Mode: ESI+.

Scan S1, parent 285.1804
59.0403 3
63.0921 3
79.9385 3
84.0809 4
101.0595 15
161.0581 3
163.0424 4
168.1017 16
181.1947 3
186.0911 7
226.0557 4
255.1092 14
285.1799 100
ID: Ion C14H25N2O4+, likely [M+H]+ of C14H24N2O4; structure open. A better scan would help confirm this. Estimated probability 0.76. Elutes at 2.3 min.
Annotated peaks: m/z 285.1799 C14H25N2O4+ precursor; m/z 186.0911 C12H12NO+ (C2H13NO3 lost); m/z 181.1947 C13H25+ (CN2O4 lost); m/z 168.1017 C9H14NO2+ (C5H11NO2 lost); m/z 101.0595 C5H9O2+ (C9H16N2O2 lost); m/z 84.0809 C5H10N+

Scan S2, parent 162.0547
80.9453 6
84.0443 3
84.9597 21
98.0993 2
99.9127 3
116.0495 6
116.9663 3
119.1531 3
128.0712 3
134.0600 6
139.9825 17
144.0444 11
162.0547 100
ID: Ion formula probably C9H8NO2+. Elutes at 2.0 min.

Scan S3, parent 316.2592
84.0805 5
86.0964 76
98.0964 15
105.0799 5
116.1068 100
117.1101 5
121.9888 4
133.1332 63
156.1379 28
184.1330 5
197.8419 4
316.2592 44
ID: Candidate ion formulas, none certain: C16H34N3O3+, score 0.82. The first would be C16H33N3O3 as [M+H]+. Under C16H34N3O3+: main product ions: 184.1330 C10H18NO2+, 156.1379 C9H18NO+, 133.1332 C6H17N2O+, 116.1068 C6H14NO+, 98.0964 C6H12N+, 86.0964 C5H12N+, 84.0805 C5H10N+. Elutes at 2.3 min.

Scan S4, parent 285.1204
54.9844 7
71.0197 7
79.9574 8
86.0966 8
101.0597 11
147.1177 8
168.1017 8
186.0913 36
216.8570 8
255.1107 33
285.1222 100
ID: Ion C14H18N2NaO3+, likely [M+Na]+ of C14H18N2O3; structure open. A better scan would help confirm this. Estimated probability 0.72. Elutes at 2.3 min.
Annotated peaks: m/z 285.1222 C14H18N2NaO3+ precursor; m/z 255.1107 C13H16N2NaO2+ (CH2O lost); m/z 186.0913 C12H12NO+ (C2H6NNaO2 lost); m/z 168.1017 C9H14NO2+ (C5H4NNaO lost); m/z 101.0597 C5H9O2+ (C9H9N2NaO lost); m/z 86.0966 C5H12N+ (C9H6NNaO3 lost)

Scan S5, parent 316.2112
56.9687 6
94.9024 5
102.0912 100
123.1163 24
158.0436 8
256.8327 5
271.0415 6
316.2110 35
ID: Ion C16H30NO5+, likely [M+H]+ of C16H29NO5; structure open. A better scan would help confirm this. Estimated probability 0.83. Elutes at 2.1 min.
Annotated peaks: m/z 316.2110 C16H30NO5+ precursor; m/z 158.0436 C6H8NO4+ (C10H22O lost); m/z 123.1163 C9H15+ (C7H15NO5 lost); m/z 102.0912 C5H12NO+

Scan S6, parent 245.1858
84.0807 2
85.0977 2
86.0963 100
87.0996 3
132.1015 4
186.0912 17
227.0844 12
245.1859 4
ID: Ion C12H25N2O3+, likely [M+H]+ of C12H24N2O3; structure open. Estimated probability 0.98. Elutes at 2.3 min.
Annotated peaks: m/z 245.1859 C12H25N2O3+ precursor; m/z 86.0963 C5H12N+ (C7H13NO3 lost)
Chance of each structure for C12H24N2O3 [M+H]+: Leucylleucine, CC(C)CC(N)C(=O)NC(CC(C)C)C(=O)O (0.30); H-Leu-Ile-OH, CCC(C)C(NC(=O)C(N)CC(C)C)C(=O)O (0.04); H-Ile-Leu-OH, CCC(C)C(N)C(=O)NC(CC(C)C)C(=O)O (0.03); something else (0.63)

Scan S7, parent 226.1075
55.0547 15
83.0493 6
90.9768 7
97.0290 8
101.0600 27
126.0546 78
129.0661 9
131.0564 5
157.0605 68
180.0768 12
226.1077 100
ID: Ion formula probably C11H16NO4+. Estimated probability 0.63. Elutes at 2.1 min.
Annotated peaks: m/z 226.1077 C11H16NO4+ precursor; m/z 126.0546 C6H8NO2+ (C5H8O2 lost); m/z 101.0600 C5H9O2+ (C6H7NO2 lost); m/z 97.0290 C5H5O2+ (C6H11NO2 lost); m/z 83.0493 C5H7O+ (C6H9NO3 lost); m/z 55.0547 C4H7+ (C7H9NO4 lost)
Chance of each structure for C11H15NO4 [M+H]+: 5-(3-hydroxy-2-methyl-4-oxo-1-pyridinyl)pentanoic acid, Cc1c(O)c(=O)ccn1CCCCC(=O)O (0.35); something else (0.65)

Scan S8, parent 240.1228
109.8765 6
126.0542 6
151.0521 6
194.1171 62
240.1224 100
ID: Ion formula probably C12H18NO4+. Likely class: Carboxylic acids and derivatives. Estimated probability 0.68. Elutes at 2.4 min.
Annotated peaks: m/z 240.1224 C12H18NO4+ precursor; m/z 194.1171 C11H16NO2+ (CH2O2 lost); m/z 126.0542 C6H8NO2+ (C6H10O2 lost)
Chance of each structure for C12H17NO4 [M+H]+: CCC(C(=O)O)N1C(=O)C2CCCCC2C1=O (0.35); something else (0.65)

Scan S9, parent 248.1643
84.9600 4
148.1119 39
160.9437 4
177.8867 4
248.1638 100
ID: Ion C15H22NO2+, likely [M+H]+ of C15H21NO2; structure open. Estimated probability 0.78. Elutes at 2.4 min.
Annotated peaks: m/z 248.1638 C15H22NO2+ precursor; m/z 148.1119 C10H14N+ (C5H8O2 lost)

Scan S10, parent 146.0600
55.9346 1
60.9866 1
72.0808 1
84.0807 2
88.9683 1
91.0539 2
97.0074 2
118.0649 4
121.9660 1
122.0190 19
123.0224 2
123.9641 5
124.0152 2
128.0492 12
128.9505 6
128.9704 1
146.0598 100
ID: Composition C9H8NO+; not identified further. Elutes at 2.3 min.

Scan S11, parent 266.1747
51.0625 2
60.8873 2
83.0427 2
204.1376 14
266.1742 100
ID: Ion C15H24NO3+, likely [M+H]+ of C15H23NO3; structure open. Estimated probability 0.89. Elutes at 2.3 min.
Annotated peaks: m/z 266.1742 C15H24NO3+ precursor; m/z 204.1376 C13H18NO+ (C2H6O2 lost)

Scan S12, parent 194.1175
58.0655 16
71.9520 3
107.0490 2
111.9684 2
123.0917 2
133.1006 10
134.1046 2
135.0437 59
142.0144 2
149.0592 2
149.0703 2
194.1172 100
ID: [M]+ of C11H16NO2; best candidate, uncertain: (4-carboxyphenyl)methyl-trimethylazanium, C[N+](C)(C)Cc1ccc(C(=O)O)cc1. Estimated probability 0.56. Elutes at 2.4 min.
Annotated peaks: m/z 194.1172 C11H16NO2+ precursor; m/z 135.0437 C8H7O2+ (C3H9N lost); m/z 133.1006 C10H13+ (CH3NO2 lost); m/z 58.0655 C3H8N+ (C8H8O2 lost)
Chance of each structure for C11H16NO2 [M]+: (4-carboxyphenyl)methyl-trimethylazanium, C[N+](C)(C)Cc1ccc(C(=O)O)cc1 (0.56); (3-carboxyphenyl)methyl-trimethylazanium, C[N+](C)(C)Cc1cccc(C(=O)O)c1 (0.06); something else (0.38)

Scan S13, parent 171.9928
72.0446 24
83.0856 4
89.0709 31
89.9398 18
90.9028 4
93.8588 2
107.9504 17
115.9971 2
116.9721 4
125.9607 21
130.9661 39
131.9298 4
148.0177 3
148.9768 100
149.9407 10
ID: Likely inorganic or metal-containing ion. Estimated probability 0.80. Elutes at 2.0 min.

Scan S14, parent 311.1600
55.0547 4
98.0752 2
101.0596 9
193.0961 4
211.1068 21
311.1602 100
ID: Ion C15H23N2O5+, likely [M+H]+ of C15H22N2O5; structure open. A better scan would help confirm this. Estimated probability 0.70. Elutes at 2.3 min.
Annotated peaks: m/z 311.1602 C15H23N2O5+ precursor; m/z 211.1068 C10H15N2O3+ (C5H8O2 lost); m/z 193.0961 C10H13N2O2+ (C5H10O3 lost); m/z 101.0596 C5H9O2+; m/z 55.0547 C4H7+

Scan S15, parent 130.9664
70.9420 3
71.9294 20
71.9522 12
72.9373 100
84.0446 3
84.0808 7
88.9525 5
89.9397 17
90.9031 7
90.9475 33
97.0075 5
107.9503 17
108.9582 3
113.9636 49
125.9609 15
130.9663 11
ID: Likely inorganic or metal-containing ion. Estimated probability 0.80. Elutes at 2.3 min.

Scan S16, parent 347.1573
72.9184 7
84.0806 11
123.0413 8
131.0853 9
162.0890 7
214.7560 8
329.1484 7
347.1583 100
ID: Ion formula probably C16H24N2NaO5+. Estimated probability 0.71. Elutes at 2.4 min.
Annotated peaks: m/z 347.1583 C16H24N2NaO5+ precursor; m/z 162.0890 C8H13NNaO+ (C8H11NO4 lost); m/z 131.0853 C10H11+; m/z 123.0413 C5H8NaO2+; m/z 84.0806 C5H10N+

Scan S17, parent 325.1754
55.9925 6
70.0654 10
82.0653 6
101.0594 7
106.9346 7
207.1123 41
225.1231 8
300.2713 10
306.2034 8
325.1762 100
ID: Ion formula probably C16H25N2O5+. A better scan would help confirm this. Estimated probability 0.69. Elutes at 2.0 min.
Annotated peaks: m/z 325.1762 C16H25N2O5+ precursor; m/z 225.1231 C11H17N2O3+ (C5H8O2 lost); m/z 207.1123 C11H15N2O2+ (C5H10O3 lost); m/z 101.0594 C5H9O2+; m/z 82.0653 C5H8N+; m/z 70.0654 C4H8N+

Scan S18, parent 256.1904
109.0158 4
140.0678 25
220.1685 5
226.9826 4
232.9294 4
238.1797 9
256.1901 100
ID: Ion formula probably C14H26NO3+. Elutes at 2.1 min.

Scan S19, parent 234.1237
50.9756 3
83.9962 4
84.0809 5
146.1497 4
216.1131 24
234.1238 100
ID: Ion C12H16N3O2+, likely [M+H]+ of C12H15N3O2; structure open. Estimated probability 0.84. Elutes at 2.3 min.
Annotated peaks: m/z 234.1238 C12H16N3O2+ precursor; m/z 216.1131 C12H14N3O+ (H2O lost); m/z 84.0809 C5H10N+ (C7H6N2O2 lost); m/z 83.9962 C2N2O2+•

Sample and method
Species: Rattus
Acquired on: Q Exactive
Preparation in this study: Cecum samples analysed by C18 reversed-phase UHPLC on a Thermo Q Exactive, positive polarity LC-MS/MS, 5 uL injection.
Material: cecum
Method: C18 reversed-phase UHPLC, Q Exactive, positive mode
Title: SEED - Rat Cecum
MassIVE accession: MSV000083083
